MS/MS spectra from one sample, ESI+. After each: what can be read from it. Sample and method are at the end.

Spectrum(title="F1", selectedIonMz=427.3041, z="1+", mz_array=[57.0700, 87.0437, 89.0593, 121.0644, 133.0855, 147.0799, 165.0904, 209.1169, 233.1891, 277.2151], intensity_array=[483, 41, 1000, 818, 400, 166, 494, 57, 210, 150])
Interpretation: [M+H]+ of C24H42O6; a weak lead is CC(C)(C)CC(C)(C)c1ccc(OCCOCCOCCOCCOCCO)cc1 or something close to it. Likely class: Benzene and substituted derivatives. Retention time: 1951 s.
Possible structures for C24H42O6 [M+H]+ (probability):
CC(C)(C)CC(C)(C)c1ccc(OCCOCCOCCOCCOCCO)cc1 (40%)
something else (60%)
Peak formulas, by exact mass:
277.2151 C18H29O2+
233.1891 C16H25O+
209.1169 C12H17O3+
165.0904 C10H13O2+
147.0799 C10H11O+
121.0644 C8H9O+
87.0437 C4H7O2+
57.0700 C4H9+

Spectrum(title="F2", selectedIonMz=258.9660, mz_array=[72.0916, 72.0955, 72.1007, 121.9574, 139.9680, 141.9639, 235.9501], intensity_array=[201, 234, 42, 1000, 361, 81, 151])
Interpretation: Reads as inorganic or metal-containing ion. Retention time: 1953 s.

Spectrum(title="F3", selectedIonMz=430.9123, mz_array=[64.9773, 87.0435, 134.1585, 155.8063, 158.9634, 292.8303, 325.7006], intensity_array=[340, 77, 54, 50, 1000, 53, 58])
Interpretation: Reads as inorganic or metal-containing ion. Retention time: 1959 s.

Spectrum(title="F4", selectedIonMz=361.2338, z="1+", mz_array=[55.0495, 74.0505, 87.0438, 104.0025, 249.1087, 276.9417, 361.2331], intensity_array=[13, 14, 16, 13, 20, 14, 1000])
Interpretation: Likely formula C20H34O4 ([M+Na]+, ion C20H34NaO4+). Retention time: 1960 s.

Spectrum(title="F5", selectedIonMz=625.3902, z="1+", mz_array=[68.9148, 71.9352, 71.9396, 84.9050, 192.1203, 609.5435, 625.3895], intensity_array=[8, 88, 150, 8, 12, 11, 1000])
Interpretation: Composition C32H58NaO10+; not identified further. This ion alone may not settle the call. Retention time: 1961 s.

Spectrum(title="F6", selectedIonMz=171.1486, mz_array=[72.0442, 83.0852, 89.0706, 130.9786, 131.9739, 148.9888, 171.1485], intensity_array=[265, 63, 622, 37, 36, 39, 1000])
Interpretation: Likely formula C9H18N2O ([M+H]+, ion C9H19N2O+). Retention time: 1962 s.
Possible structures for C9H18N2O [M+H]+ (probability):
3-Cyclohexyl-1,1-dimethylurea, CN(C)C(=O)NC1CCCCC1 (14%)
something else (86%)
Peak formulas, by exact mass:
171.1485 C9H19N2O+ precursor
89.0706 C3H9N2O+ (C6H10 lost)
83.0852 C6H11+ (C3H8N2O lost)
72.0442 C3H6NO+ (C6H13N lost)

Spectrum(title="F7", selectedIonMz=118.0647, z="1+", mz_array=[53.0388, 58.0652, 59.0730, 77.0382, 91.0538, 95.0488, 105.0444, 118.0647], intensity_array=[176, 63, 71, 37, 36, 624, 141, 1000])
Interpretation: Tentative composition C8H8N+. Retention time: 1962 s.

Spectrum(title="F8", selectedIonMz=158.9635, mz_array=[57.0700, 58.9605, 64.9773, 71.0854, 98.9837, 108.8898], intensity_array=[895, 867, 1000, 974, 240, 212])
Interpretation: No confident match or formula. Retention time: 1966 s.

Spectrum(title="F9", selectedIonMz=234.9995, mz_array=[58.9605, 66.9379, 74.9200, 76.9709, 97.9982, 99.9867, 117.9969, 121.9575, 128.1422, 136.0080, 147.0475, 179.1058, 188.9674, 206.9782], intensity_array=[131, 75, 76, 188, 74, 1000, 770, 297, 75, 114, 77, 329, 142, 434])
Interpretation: Reads as inorganic or metal-containing ion. Retention time: 1969 s.

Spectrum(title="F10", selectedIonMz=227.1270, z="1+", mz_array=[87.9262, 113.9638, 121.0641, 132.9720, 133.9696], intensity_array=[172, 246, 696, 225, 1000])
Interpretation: Likely formula C12H18O4 ([M+H]+, ion C12H19O4+). Much of the strong signal is not assigned to this ion. Retention time: 1972 s.

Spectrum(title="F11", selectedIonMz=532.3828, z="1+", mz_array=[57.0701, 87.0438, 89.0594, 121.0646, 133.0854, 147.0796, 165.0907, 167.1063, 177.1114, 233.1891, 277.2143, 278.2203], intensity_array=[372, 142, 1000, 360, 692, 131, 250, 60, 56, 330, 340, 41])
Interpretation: [M+NH4]+ of C28H50O8, probably CC(C)(C)CC(C)(C)c1ccc(OCCOCCOCCOCCOCCOCCOCCO)cc1. Likely class: Benzene and substituted derivatives. Retention time: 1973 s.
Possible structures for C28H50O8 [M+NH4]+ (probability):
CC(C)(C)CC(C)(C)c1ccc(OCCOCCOCCOCCOCCOCCOCCO)cc1 (78%)
something else (22%)
Peak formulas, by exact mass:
277.2143 C18H29O2+ (piece *CCOCCOc1ccc(C(C)(C)CC(C)(C)C)cc1)
233.1891 C16H25O+ (piece *CCOc1ccc(C(C)(C)CC(C)(C)C)cc1)
167.1063 C10H15O2+
165.0907 C10H13O2+
147.0796 C10H11O+
121.0646 C8H9O+
87.0438 C4H7O2+
57.0701 C4H9+ (piece *C(C)(C)C)

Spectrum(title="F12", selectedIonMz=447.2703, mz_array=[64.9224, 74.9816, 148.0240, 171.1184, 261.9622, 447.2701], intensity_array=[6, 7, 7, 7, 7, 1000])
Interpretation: Tentative composition C24H40NaO6+. Retention time: 1975 s.

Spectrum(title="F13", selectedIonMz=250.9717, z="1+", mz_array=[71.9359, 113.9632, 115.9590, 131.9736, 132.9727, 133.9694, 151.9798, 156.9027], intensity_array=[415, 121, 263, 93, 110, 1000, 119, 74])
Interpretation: Reads as inorganic or metal-containing ion. Retention time: 1982 s.

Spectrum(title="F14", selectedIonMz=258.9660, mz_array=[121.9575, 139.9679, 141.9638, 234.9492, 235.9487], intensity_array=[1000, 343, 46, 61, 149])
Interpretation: Reads as inorganic or metal-containing ion. Retention time: 1984 s.

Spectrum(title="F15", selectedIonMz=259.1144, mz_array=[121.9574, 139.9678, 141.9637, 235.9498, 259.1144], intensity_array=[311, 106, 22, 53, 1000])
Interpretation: Reads as inorganic or metal-containing ion. Retention time: 1992 s.

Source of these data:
Source: Staphylococcus aureus
MS platform: Q Exactive Plus
Extract: trypsin digest in MeOH/H2O 1:1
Material: purified lipoprotein Lpl1 tryptic digest
Strain: SA113
Project: Staphylococcus aureus lipopeptides
MassIVE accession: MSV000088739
